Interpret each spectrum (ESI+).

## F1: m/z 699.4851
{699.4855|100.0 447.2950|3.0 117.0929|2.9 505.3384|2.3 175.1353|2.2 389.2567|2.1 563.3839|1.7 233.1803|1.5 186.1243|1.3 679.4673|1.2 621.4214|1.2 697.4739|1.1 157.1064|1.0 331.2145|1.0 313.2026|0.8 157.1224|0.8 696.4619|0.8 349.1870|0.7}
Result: Low-mass fragments fit 117.0929 C6H13O2+. Retention time: 9.0 min.

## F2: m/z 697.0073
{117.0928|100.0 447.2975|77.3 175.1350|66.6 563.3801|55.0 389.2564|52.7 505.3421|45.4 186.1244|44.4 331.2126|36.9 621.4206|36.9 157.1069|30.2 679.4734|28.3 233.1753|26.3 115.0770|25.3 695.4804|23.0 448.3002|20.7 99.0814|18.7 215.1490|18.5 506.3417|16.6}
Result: Low-mass fragments fit 117.0928 C6H13O2+. Retention time: 9.0 min.

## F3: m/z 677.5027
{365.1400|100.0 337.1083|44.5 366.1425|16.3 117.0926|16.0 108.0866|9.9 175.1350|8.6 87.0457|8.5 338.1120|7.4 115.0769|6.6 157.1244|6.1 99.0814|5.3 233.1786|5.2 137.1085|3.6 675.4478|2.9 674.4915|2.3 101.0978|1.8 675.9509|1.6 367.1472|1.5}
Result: Best ion formula, uncertain: C37H70N2NaO7+. This scan alone may not settle the call. Retention time: 9.0 min.

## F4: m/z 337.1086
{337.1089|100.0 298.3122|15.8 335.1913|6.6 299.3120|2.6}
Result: Best ion formula, uncertain: C18H18NaO5+. This scan alone may not settle the call. Retention time: 9.1 min.

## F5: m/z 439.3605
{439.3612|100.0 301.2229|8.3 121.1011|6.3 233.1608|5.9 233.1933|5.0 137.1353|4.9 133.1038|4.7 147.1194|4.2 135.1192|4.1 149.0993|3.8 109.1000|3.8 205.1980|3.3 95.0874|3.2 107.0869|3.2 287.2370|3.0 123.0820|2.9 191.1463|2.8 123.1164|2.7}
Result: The ion is C30H47O2+. This scan alone may not settle the call. Retention time: 9.1 min.

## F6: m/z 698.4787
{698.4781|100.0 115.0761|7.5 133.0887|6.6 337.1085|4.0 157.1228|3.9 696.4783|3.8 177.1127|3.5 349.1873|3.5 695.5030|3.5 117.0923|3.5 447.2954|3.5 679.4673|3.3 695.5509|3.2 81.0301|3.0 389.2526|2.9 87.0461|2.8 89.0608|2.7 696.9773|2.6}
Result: Best ion formula, uncertain: C38H69NO8P+. This scan alone may not settle the call. Retention time: 9.2 min.

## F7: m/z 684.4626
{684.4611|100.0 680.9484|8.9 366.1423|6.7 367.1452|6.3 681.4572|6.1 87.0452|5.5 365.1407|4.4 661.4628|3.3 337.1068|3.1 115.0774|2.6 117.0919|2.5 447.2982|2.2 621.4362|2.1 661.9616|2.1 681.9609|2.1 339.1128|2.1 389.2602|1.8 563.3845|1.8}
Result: Low-mass fragments fit 115.0774 C6H11O2+, 87.0452 C4H7O2+. Retention time: 9.2 min.

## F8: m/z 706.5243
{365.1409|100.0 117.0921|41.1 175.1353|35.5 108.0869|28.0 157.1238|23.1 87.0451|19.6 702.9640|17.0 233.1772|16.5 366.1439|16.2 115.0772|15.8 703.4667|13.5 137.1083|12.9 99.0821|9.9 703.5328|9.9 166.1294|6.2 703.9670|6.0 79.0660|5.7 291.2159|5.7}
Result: Low-mass fragments fit 137.1083 C8H13N2+, 115.0772 C6H11O2+, 87.0451 C4H7O2+. Retention time: 9.2 min.

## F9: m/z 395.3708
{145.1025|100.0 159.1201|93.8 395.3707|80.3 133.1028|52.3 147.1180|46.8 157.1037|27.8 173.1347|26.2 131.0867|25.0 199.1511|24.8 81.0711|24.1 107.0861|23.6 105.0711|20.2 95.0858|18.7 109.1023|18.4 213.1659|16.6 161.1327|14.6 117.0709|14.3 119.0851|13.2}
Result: Ion C29H47+, likely [M+H-2H2O]+ of C29H50O2; structure open. Estimated probability 0.90. Retention time: 9.2 min.
Annotated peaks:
- 395.3707 C29H47+ (precursor)
- 213.1659 C16H21+ loss of C13H26
- 173.1347 C13H17+
- 161.1327 C12H17+
- 147.1180 C11H15+
- 145.1025 C11H13+
- 133.1028 C10H13+
- 131.0867 C10H11+
- 119.0851 C9H11+
- 117.0709 C9H9+
- 109.1023 C8H13+
- 107.0861 C8H11+
- 105.0711 C8H9+
- 95.0858 C7H11+
- 81.0711 C6H9+

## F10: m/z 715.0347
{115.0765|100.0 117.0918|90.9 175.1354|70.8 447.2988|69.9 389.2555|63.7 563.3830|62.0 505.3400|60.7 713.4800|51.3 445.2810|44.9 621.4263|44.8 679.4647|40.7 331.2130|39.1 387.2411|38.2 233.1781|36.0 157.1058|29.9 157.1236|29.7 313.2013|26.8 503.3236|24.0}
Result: Unassigned. Retention time: 9.3 min.

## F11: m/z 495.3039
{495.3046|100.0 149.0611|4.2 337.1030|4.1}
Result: The ion is C29H45NaO3P+. Another ion of the same compound would help confirm this. Retention time: 9.3 min.

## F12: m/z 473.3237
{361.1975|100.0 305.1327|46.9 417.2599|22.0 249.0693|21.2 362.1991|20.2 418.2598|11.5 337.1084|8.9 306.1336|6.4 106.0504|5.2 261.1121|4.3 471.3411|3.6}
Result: Best ion formula, uncertain: C29H46O3P+. This scan alone may not settle the call. Estimated probability 0.77. Retention time: 9.3 min.
Possible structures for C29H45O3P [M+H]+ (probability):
- CC(C)(C)c1ccc(OP(C)(=O)Oc2ccc(C(C)(C)C)cc2C(C)(C)C)c(C(C)(C)C)c1: 18%
- bis(2,4-ditert-butylphenyl) methyl phosphite, COP(Oc1ccc(C(C)(C)C)cc1C(C)(C)C)Oc1ccc(C(C)(C)C)cc1C(C)(C)C: 10%
- Cc1cc(C(C)(C)C)c(OP(O)Oc2ccc(C(C)(C)C)cc2C(C)(C)C)c(C(C)(C)C)c1: 8%
- something else: 64%
Annotated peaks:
- 417.2599 C25H38O3P+ loss of C4H8
- 361.1975 C21H30O3P+ loss of C8H16
- 305.1327 C17H22O3P+ loss of C12H24

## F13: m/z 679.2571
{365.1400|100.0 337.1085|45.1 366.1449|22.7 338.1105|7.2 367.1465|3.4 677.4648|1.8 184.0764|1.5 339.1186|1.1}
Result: Tentative formulas, best first: C33H43O15+ 0.35. Retention time: 9.3 min.

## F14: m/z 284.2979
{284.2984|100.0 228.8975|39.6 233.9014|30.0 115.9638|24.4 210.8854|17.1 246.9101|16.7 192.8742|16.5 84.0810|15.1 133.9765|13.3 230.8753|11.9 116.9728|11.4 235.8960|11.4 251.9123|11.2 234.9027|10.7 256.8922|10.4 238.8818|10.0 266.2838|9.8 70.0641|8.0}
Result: Likely inorganic or metal-containing ion. Estimated probability 0.80. Retention time: 9.4 min.

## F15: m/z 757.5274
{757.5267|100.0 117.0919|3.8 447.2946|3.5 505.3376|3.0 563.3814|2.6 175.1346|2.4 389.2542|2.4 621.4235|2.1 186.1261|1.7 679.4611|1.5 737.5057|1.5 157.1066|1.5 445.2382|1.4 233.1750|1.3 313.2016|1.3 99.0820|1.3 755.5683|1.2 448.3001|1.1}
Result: Best ion formula, uncertain: C42H75N2NaO6P+. Another ion of the same compound would help confirm this. Estimated probability 0.87. Retention time: 9.4 min.
Annotated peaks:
- 757.5267 C42H75N2NaO6P+ (precursor)
- 117.0919 C6H13O2+
- 99.0820 C6H11O+

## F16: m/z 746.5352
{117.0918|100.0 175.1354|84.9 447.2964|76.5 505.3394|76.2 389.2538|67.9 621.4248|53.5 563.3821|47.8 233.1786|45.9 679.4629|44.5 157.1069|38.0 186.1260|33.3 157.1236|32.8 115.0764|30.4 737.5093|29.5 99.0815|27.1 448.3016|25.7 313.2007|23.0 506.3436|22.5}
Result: Unknown. Retention time: 9.4 min.

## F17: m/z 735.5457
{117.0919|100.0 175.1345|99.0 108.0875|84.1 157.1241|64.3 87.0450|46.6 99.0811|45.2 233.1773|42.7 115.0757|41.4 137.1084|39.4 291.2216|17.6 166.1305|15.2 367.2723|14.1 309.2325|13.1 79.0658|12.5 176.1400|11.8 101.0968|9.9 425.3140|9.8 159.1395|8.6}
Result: Best ion formula, uncertain: C42H76N2O6P+. This scan alone may not settle the call. Estimated probability 0.85. Retention time: 9.4 min.
Annotated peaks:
- 159.1395 C9H19O2+
- 157.1241 C9H17O2+
- 117.0919 C6H13O2+
- 115.0757 C6H11O2+
- 101.0968 C6H13O+
- 99.0811 C6H11O+
- 87.0450 C4H7O2+

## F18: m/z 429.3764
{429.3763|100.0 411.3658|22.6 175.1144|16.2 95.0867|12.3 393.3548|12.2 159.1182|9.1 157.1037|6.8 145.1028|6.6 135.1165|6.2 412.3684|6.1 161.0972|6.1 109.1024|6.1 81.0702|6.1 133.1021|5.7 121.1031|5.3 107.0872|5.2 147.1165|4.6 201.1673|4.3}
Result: Tentatively CCC(CCC(C)C1CCC2C3C(=O)C=C4CC(O)CCC4(C)C3CCC12C)C(C)C or a related isomer (C29H48O2, [M+H]+). Estimated probability 0.50. Retention time: 9.4 min.
Possible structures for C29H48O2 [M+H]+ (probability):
- CCC(CCC(C)C1CCC2C3C(=O)C=C4CC(O)CCC4(C)C3CCC12C)C(C)C: 24%
- 6alpha-hydroxystigmast-4-en-3-one, CCC(CCC(C)C1CCC2C3CC(O)C4=CC(=O)CCC4(C)C3CCC12C)C(C)C: 10%
- CCC(CCC(C)C1CCC2C3C(C=O)=C4CC(O)CCC4(C)C3CCC12C)C(C)C: 5%
- something else: 61%
Annotated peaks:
- 429.3763 C29H49O2+ (precursor)
- 411.3658 C29H47O+ loss of H2O
- 393.3548 C29H45+ loss of 2 H2O
- 161.0972 C11H13O+
- 159.1182 C12H15+
- 147.1165 C11H15+
- 145.1028 C11H13+
- 135.1165 C10H15+
- 133.1021 C10H13+
- 121.1031 C9H13+
- 109.1024 C8H13+
- 107.0872 C8H11+
- 95.0867 C7H11+
- 81.0702 C6H9+

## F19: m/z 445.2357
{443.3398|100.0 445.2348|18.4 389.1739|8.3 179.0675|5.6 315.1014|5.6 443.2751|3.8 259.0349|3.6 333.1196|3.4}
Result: Best ion formula, uncertain: C20H39NaO7P+. This scan alone may not settle the call. Some main peaks are unassigned, so the spectrum may be mixed. Retention time: 9.5 min.

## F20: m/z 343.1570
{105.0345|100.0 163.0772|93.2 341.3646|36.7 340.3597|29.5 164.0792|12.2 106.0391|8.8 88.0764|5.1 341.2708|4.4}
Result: [M+H]+ of C20H22O5; probably Di(propylene glycol) dibenzoate, CC(COCC(C)OC(=O)c1ccccc1)OC(=O)c1ccccc1 or a near isomer. This scan alone may not settle the call. Estimated probability 0.86. Retention time: 9.5 min.
Possible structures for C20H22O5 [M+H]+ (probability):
- Di(propylene glycol) dibenzoate, CC(COCC(C)OC(=O)c1ccccc1)OC(=O)c1ccccc1: 40%
- 2-(2-benzoyloxypropoxy)propyl benzoate, CC(COC(=O)c1ccccc1)OCC(C)OC(=O)c1ccccc1: 11%
- 2-(1-benzoyloxypropan-2-yloxy)propyl benzoate, CC(COC(=O)c1ccccc1)OC(C)COC(=O)c1ccccc1: 5%
- 3-(3-benzoyloxypropoxy)propyl benzoate, O=C(OCCCOCCCOC(=O)c1ccccc1)c1ccccc1: 5%
- something else: 39%
Annotated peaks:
- 163.0772 C10H11O2+ loss of C10H12O3
- 105.0345 C7H5O+

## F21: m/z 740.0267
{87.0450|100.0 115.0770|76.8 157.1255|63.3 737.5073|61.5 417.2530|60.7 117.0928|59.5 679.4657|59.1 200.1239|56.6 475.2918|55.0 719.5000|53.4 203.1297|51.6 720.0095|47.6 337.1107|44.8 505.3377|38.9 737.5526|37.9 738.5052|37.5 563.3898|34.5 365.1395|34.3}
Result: Low-mass fragments fit 117.0928 C6H13O2+, 87.0450 C4H7O2+. Retention time: 9.6 min.

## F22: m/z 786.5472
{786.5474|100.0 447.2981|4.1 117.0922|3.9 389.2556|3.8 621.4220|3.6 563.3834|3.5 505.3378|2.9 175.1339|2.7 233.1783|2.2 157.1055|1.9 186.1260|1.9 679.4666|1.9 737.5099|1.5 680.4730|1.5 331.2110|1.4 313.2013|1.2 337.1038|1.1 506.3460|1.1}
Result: Tentatively the lipid PC O-36:6 (C44H78NO7P, [M+Na]+). Another ion of the same compound would help confirm this. Estimated probability 0.64. Retention time: 9.6 min.
Annotated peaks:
- 786.5474 C44H78NNaO7P+ (precursor)
- 175.1339 C9H19O3+
- 117.0922 C6H13O2+

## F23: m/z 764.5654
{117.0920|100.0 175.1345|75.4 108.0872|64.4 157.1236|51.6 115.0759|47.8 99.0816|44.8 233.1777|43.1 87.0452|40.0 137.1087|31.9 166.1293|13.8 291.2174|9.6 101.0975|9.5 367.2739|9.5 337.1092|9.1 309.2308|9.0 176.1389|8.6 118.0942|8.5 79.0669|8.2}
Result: Tentatively the lipid PC O-36:6 (C44H78NO7P, [M+H]+). This scan alone may not settle the call. Estimated probability 0.63. Retention time: 9.6 min.
Annotated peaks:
- 175.1345 C9H19O3+
- 157.1236 C9H17O2+
- 117.0920 C6H13O2+
- 115.0759 C6H11O2+
- 101.0975 C6H13O+
- 99.0816 C6H11O+
- 87.0452 C4H7O2+

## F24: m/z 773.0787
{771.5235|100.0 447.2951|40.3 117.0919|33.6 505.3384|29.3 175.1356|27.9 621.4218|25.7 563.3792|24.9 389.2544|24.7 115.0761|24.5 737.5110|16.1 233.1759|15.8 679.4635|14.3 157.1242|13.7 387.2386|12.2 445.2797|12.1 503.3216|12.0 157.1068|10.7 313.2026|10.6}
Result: Low-mass fragments fit 157.1242 C9H17O2+. Retention time: 9.7 min.

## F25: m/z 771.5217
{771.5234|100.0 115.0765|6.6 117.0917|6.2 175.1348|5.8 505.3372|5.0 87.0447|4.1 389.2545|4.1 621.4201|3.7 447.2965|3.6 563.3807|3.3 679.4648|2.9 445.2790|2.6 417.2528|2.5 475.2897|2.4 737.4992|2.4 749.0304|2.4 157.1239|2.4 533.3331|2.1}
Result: Low-mass fragments fit 87.0447 C4H7O2+. Retention time: 9.7 min.

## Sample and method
Organism: Homo sapiens
Instrument: maXis
Preparation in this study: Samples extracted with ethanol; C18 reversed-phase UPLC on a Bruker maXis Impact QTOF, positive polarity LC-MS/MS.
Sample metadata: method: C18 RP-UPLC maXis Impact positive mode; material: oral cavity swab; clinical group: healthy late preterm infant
